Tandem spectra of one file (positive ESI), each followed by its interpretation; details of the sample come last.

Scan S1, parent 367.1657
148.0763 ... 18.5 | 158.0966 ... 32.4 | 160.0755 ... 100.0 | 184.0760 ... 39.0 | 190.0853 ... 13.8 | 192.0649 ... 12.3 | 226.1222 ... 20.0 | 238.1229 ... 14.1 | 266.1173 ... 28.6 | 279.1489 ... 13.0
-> Mass differences fit C5H7NO3 to 238.1229. By mass alone: 158.0966 C11H12N+. RT = 9.2 min

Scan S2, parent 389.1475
162.0140 ... 10.6 | 168.0794 ... 11.3 C12H10N+ | 204.0621 ... 7.8 C9H11NNaO3+ | 226.1222 ... 14.2 C15H16NO+ | 229.0712 ... 14.5 C11H12NNaO3+• | 275.1145 ... 7.5 C16H16N2NaO+ | 277.1311 ... 7.5 C16H18N2NaO+ | 305.1274 ... 20.0 C19H17N2O2+ (loss of C2H5NaO2) | 371.1356 ... 39.1 C21H20N2NaO3+ (loss of H2O) | 389.1469 ... 100.0 C21H22N2NaO4+ (precursor)
-> Best ion formula, uncertain: C21H22N2NaO4+. A better scan would help confirm this. Estimated probability 0.71. RT = 9.6 min

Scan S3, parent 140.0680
43.0166 ... 5.0 | 52.9988 ... 5.0 CH2NaO+ (loss of C4H9NO) | 55.0179 ... 25.9 C3H3O+ (loss of C2H8NNaO) | 68.0121 ... 18.4 | 94.0287 ... 4.9 | 96.0778 ... 68.2 C4H11NNa+ (loss of CO2) | 98.9825 ... 5.1 | 111.0063 ... 5.1 | 123.0319 ... 19.0 | 140.0679 ... 100.0 C5H11NNaO2+ (precursor)
-> Best ion formula, uncertain: C5H11NNaO2+. A better scan would help confirm this. Estimated probability 0.69. RT = 9.8 min.
Chance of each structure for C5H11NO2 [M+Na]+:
  VALINE, CC(C)C(N)C(=O)O, p=0.20
  Isovaline, CCC(C)(N)C(=O)O, p=0.07
  CNC(C)(C)C(=O)O, p=0.05
  none of these, p=0.68

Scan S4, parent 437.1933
97.0650 ... 4.9 C6H9O+ | 135.0781 ... 1.8 C7H12NaO+ | 141.0157 ... 9.3 C4H6NaO4+ | 169.0480 ... 10.6 C8H9O4+ | 182.0708 ... 10.3 | 262.1329 ... 10.0 C17H19NaO+• | 303.1182 ... 20.3 C15H20NaO5+ | 303.8930 ... 1.3 | 305.1491 ... 3.3 C19H22NaO2+ | 437.1946 ... 100.0 C24H30NaO6+ (precursor)
-> Best ion formula, uncertain: C24H30NaO6+. A better scan would help confirm this. Estimated probability 0.69. RT = 10.1 min.
Chance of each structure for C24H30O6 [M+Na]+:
  Eplerenone, COC(=O)C1CC2=CC(=O)CCC2(C)C23OC2CC2(C)C(CCC24CCC(=O)O4)C13, p=0.14
  none of these, p=0.86

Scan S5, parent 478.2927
44.0491 ... 32.2 C2H6N+ | 55.0545 ... 35.4 C4H7+ | 67.0536 ... 47.5 C5H7+ | 69.0691 ... 85.0 C5H9+ | 81.0698 ... 100.0 C6H9+ | 83.0854 ... 36.3 C6H11+ | 91.0541 ... 24.8 C7H7+ | 95.0852 ... 70.7 C7H11+ | 107.0837 ... 31.0 | 109.1006 ... 28.8 C8H13+
-> Ion C23H45NO7P+, likely [M+H]+ of C23H44NO7P; structure open. Estimated probability 0.87. RT = 10.2 min

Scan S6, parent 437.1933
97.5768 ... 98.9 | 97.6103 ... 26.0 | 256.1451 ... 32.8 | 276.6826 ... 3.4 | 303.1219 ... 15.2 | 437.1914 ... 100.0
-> Best ion formula, uncertain: C24H30NaO6+. A better scan would help confirm this. RT = 10.3 min

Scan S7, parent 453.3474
51.0227 ... 6.6 C4H3+ | 67.0542 ... 54.8 C5H7+ | 69.0700 ... 9.6 C5H9+ | 79.0542 ... 8.3 C6H7+ | 81.0703 ... 32.5 C6H9+ | 93.0701 ... 18.4 C7H9+ | 95.0850 ... 46.2 C7H11+ | 106.0770 ... 6.6 | 109.1014 ... 10.7 C8H13+ | 175.1230 ... 100.0 C11H15N2+
-> Best ion formula, uncertain: C29H45N2O2+. A better scan would help confirm this. Estimated probability 0.80. RT = 10.3 min

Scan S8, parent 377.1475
83.0614 ... 88.6 | 159.0707 ... 74.4 | 173.0839 ... 100.0 C11H11NO+• | 174.0917 ... 64.3 C11H12NO+ | 196.1101 ... 92.7 C12H15NNa+ | 201.0545 ... 59.6 C12H9O3+ | 219.1124 ... 34.1 C12H15N2O2+ | 248.1301 ... 39.2 C17H16N2+• | 319.0350 ... 23.7 | 377.1427 ... 46.9 C20H22N2NaO4+ (precursor)
-> Best ion formula, uncertain: C20H22N2NaO4+. Another ion of the same compound would help confirm this. Estimated probability 0.70. RT = 10.5 min

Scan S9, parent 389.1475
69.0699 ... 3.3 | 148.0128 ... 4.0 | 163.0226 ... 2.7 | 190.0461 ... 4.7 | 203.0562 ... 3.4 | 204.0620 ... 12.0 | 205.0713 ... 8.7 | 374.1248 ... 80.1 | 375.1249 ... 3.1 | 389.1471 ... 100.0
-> Composition C21H22N2NaO4+; not identified further. Another ion of the same compound would help confirm this. RT = 10.6 min

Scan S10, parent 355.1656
130.0643 ... 14.6 C9H8N+ | 174.0903 ... 12.4 C11H12NO+ | 215.1297 ... 86.2 C14H17NO+• | 216.1375 ... 39.6 C14H18NO+ | 225.1389 ... 12.9 C15H17N2+ | 226.1254 ... 13.5 | 254.1184 ... 44.6 | 295.1434 ... 11.3 C18H19N2O2+ (loss of C2H4O2) | 337.1540 ... 70.4 C20H21N2O3+ (loss of H2O) | 355.1643 ... 100.0 C20H23N2O4+ (precursor)
-> Tentatively Asperorydine H, CNc1cccc2c1C(=O)C1C3C(O)=C(C(C)=O)C(=O)N3C(C)(C)C1C2 (C20H22N2O4, [M+H]+). Estimated probability 0.64. RT = 10.6 min.
Chance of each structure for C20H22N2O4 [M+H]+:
  Asperorydine H, CNc1cccc2c1C(=O)C1C3C(O)=C(C(C)=O)C(=O)N3C(C)(C)C1C2, p=0.64
  none of these, p=0.36

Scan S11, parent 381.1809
98.0597 ... 11.4 C5H8NO+ | 148.0754 ... 22.6 C9H10NO+ | 159.0677 ... 16.2 C10H9NO+• | 160.0758 ... 100.0 C10H10NO+ | 174.0898 ... 16.2 C11H12NO+ | 182.0818 ... 12.5 | 206.0809 ... 10.6 C11H12NO3+ | 240.1389 ... 19.4 | 307.1438 ... 9.7 C19H19N2O2+ (loss of C3H6O2) | 321.1598 ... 9.3 C20H21N2O2+ (loss of C2H4O2)
-> Ion C22H25N2O4+, likely [M+H]+ of C22H24N2O4; structure open. Estimated probability 0.82. RT = 11.0 min.
Chance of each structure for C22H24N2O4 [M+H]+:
  CC=C1CN2CCC34C(=Nc5c(OC)cccc53)OC=C(C(=O)OC)C1CC24, p=0.24
  CCC1CC2CC3(C(=O)OC)c4[nH]c5ccc(OC)cc5c4C=CN(C2=O)C13, p=0.07
  CC=C1CN2C3CC1C1(C(=O)OC)C(=O)C4(CC21)c1cc(OC)ccc1NC34 (in silico), p=0.04
  CC=C1CN2C3CC1C1(C(=O)OC)C(=O)C4(CC21)c1ccc(OC)cc1NC34 (in silico), p=0.03
  none of these, p=0.62

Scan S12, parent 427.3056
61.0281 ... 21.7 C2H5O2+ | 69.0332 ... 89.5 C4H5O+ | 93.0698 ... 17.9 C7H9+ | 97.1001 ... 21.0 C7H13+ | 105.0680 ... 17.0 | 109.1013 ... 29.3 C8H13+ | 111.0436 ... 30.3 C6H7O2+ | 129.0546 ... 100.0 C6H9O3+ | 147.0646 ... 17.3 C6H11O4+ | 165.0742 ... 17.2
-> Best ion formula, uncertain: C24H43O6+. Estimated probability 0.81. RT = 11.3 min

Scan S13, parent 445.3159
57.0697 ... 29.7 C4H9+ | 69.0331 ... 95.2 C4H5O+ | 71.0485 ... 25.0 C4H7O+ | 81.0699 ... 30.7 C6H9+ | 121.0999 ... 35.0 C9H13+ | 129.0549 ... 100.0 C6H9O3+ | 147.0649 ... 82.9 C6H11O4+ | 165.0750 ... 62.4 C6H13O5+ | 189.1627 ... 29.2 C14H21+ | 409.2960 ... 60.4
-> Ion C24H45O7+, likely [M+H]+ of C24H44O7; structure open. Estimated probability 0.86. RT = 11.3 min

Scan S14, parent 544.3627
65.0384 ... 59.3 C5H5+ | 105.0689 ... 58.0 C8H9+ | 116.0338 ... 65.5 C4H6NO3+ | 121.0644 ... 62.1 C8H9O+ | 123.1143 ... 84.5 | 149.1359 ... 65.5 | 157.1009 ... 100.0 C12H13+ | 187.1106 ... 60.1 C13H15O+ | 191.1069 ... 65.0 C12H15O2+ | 198.1014 ... 87.5
-> Best ion formula, uncertain: C32H50NO6+. Estimated probability 0.55. RT = 11.4 min

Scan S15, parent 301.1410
85.0288 ... 70.5 C4H5O2+ | 88.9528 ... 3.8 | 125.0736 ... 6.7 | 133.1004 ... 100.0 C10H13+ | 133.1547 ... 9.3
-> Best ion formula, uncertain: C16H22NaO4+. Estimated probability 0.88. RT = 11.6 min

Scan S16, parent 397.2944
81.0711 ... 61.5 | 91.0548 ... 54.5 C7H7+ | 99.0437 ... 26.6 C5H7O2+ | 117.0538 ... 30.8 C5H9O3+ | 121.1015 ... 34.5 C9H13+ | 123.1179 ... 30.7 | 161.1333 ... 21.4 | 245.2249 ... 100.0 C18H29+ | 263.2366 ... 92.3 C18H31O+ | 357.1066 ... 48.5
-> Best ion formula, uncertain: C23H41O5+. RT = 11.7 min

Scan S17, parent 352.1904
100.0093 ... 21.2 | 115.0541 ... 37.0 C9H7+ | 117.0692 ... 21.9 C9H9+ | 143.0499 ... 23.7 | 171.0684 ... 23.9 | 199.0624 ... 100.0 C12H9NO2+• | 212.0687 ... 32.3 | 216.0655 ... 50.9 C12H10NO3+ | 253.1083 ... 27.5 C16H15NO2+• | 261.1118 ... 23.0
-> Best ion formula, uncertain: C22H26NO3+. Estimated probability 0.77. RT = 11.8 min

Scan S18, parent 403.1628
190.0467 ... 5.1 C8H9NNaO3+ | 204.0627 ... 25.2 C9H11NNaO3+ | 205.0697 ... 6.1 | 228.0633 ... 2.1 | 240.1405 ... 2.1 | 372.1431 ... 6.4 | 388.1391 ... 100.0 C21H21N2NaO4+• | 388.2317 ... 2.1 | 389.1418 ... 2.1 | 403.1621 ... 52.1 C22H24N2NaO4+ (precursor)
-> Ion C22H24N2NaO4+, likely [M+Na]+ of C22H24N2O4; structure open. Estimated probability 0.83. RT = 11.9 min

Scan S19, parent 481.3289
45.0320 ... 4.8 | 93.0671 ... 5.7 | 160.0840 ... 2.3 | 185.0772 ... 11.5 C7H14NaO4+ | 283.1864 ... 0.9 C14H28NaO4+ | 368.2253 ... 8.4 | 371.0808 ... 1.9 | 449.3026 ... 4.3 C28H42NaO3+ (loss of CH4O) | 478.4856 ... 0.9 | 481.3279 ... 100.0 C29H46NaO4+ (precursor)
-> Ion C29H46NaO4+, likely [M+Na]+ of C29H46O4; structure open. Another ion of the same compound would help confirm this. Estimated probability 0.85. RT = 11.9 min

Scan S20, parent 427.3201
41.0388 ... 27.7 C3H5+ | 55.0179 ... 49.4 C3H3O+ | 57.0698 ... 24.5 C4H9+ | 69.0699 ... 100.0 C5H9+ | 81.0693 ... 36.2 C6H9+ | 93.0689 ... 45.0 C7H9+ | 105.0690 ... 27.8 C8H9+ | 145.1014 ... 80.6 C11H13+ | 159.1160 ... 21.2 C12H15+ | 228.1431 ... 19.2
-> Ion C28H43O3+, likely [M+H]+ of C28H42O3; structure open. Estimated probability 0.82. RT = 12.2 min

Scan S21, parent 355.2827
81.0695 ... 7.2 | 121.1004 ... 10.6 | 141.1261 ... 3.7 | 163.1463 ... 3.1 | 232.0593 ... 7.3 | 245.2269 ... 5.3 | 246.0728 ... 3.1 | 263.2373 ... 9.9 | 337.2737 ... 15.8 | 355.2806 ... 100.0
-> Formula candidates: C21H39O4+, score 0.87. The first would be C21H38O4 as [M+H]+. Assuming C21H39O4+: main product ions: 337.2737 C21H37O3+, 263.2373 C18H31O+, 141.1261 C9H17O+, 121.1004 C9H13+, 81.0695 C6H9+. RT = 12.3 min

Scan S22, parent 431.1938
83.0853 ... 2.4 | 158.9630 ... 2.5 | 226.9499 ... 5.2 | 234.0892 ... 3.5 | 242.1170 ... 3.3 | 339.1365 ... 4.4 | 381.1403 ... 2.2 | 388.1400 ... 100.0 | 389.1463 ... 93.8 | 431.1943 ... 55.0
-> Best ion formula, uncertain: C24H28N2NaO4+. Another ion of the same compound would help confirm this. RT = 12.5 min

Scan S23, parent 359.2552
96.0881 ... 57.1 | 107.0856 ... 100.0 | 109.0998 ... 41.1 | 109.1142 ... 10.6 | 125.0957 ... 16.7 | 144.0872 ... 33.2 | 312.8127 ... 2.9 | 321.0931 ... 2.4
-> Best ion formula, uncertain: C21H36NaO3+. A better scan would help confirm this. RT = 12.5 min

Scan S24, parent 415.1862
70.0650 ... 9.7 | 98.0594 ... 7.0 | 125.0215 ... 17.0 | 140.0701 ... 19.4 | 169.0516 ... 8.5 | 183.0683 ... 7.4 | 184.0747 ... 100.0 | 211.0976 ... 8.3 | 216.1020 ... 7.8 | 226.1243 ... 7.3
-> By mass alone: 140.0701 C7H10NO2+, 70.0650 C4H8N+. RT = 12.6 min

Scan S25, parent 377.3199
43.0530 ... 18.2 | 57.0694 ... 16.0 C4H9+ | 69.0689 ... 30.8 C5H9+ | 93.0684 ... 32.1 | 107.0847 ... 35.3 C8H11+ | 121.1009 ... 21.3 C9H13+ | 141.0706 ... 19.8 | 142.0771 ... 29.0 C11H10+• | 157.1002 ... 100.0 C12H13+ | 159.1167 ... 21.3 C12H15+
-> Best ion formula, uncertain: C28H41+. Estimated probability 0.55. RT = 12.7 min

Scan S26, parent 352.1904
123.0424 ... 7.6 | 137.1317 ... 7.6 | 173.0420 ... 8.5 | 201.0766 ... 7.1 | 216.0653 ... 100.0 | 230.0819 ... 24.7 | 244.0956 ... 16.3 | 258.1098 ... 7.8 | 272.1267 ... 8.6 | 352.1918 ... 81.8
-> Formula candidates: C22H26NO3+, score 0.82. Assuming C22H26NO3+: fragments: 272.1267 C16H18NO3+, 244.0956 C14H14NO3+, 216.0653 C12H10NO3+, 137.1317 C10H17+. RT = 13.0 min

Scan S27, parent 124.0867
42.0326 ... 59.7 | 67.9344 ... 5.8 | 82.0647 ... 4.2 C5H8N+ (loss of CH2N2) | 83.0603 ... 94.6 C4H7N2+ (loss of C2H3N) | 96.0435 ... 8.2 | 107.0585 ... 11.3 | 124.0863 ... 100.0 C6H10N3+ (precursor)
-> Composition C6H10N3+; not identified further. A better scan would help confirm this. Estimated probability 0.96. RT = 13.1 min

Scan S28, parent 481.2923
353.1565 ... 3.0 | 355.1577 ... 3.7 | 355.2228 ... 100.0 C21H32NaO3+ | 356.2296 ... 7.8 | 481.2910 ... 48.1 C28H42NaO5+ (precursor)
-> Best ion formula, uncertain: C28H42NaO5+. Likely class: Prenol lipids. Estimated probability 0.54. RT = 13.1 min

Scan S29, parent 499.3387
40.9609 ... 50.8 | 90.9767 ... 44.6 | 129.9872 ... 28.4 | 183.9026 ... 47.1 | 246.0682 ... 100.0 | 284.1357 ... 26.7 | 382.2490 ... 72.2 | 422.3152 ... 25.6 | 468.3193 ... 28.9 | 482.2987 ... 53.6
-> Best ion formula, uncertain: C31H47O5+. A better scan would help confirm this. RT = 13.2 min

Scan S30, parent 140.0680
43.0169 ... 100.0 C2H3O+ (loss of C3H8NNaO) | 43.3159 ... 3.6 | 53.1805 ... 3.2 | 94.0292 ... 42.3 | 94.0461 ... 6.5
-> Best ion formula, uncertain: C5H11NNaO2+. A better scan would help confirm this. Estimated probability 0.78. RT = 13.9 min.
Chance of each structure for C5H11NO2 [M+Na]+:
  VALINE, CC(C)C(N)C(=O)O, p=0.11
  none of these, p=0.89

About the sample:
Organism: Aspergillus section Flavi
Mass spectrometer: Agilent Quadrupole Time-of-Flight LC/MS
Time: 7 days
Medium: Czapek yeast agar (CYA)
Extract: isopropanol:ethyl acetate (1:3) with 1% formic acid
Material: agar culture plugs
Data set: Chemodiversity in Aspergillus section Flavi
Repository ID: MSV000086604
